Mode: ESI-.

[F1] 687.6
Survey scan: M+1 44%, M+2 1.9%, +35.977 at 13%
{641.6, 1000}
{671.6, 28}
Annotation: Reads as inorganic or metal-containing ion. This scan alone may not settle the call. Estimated probability 0.78. Elutes at 3001 s. Collision energy 35.

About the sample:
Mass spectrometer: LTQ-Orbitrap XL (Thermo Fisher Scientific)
Sample metadata: blank or medium control
Title: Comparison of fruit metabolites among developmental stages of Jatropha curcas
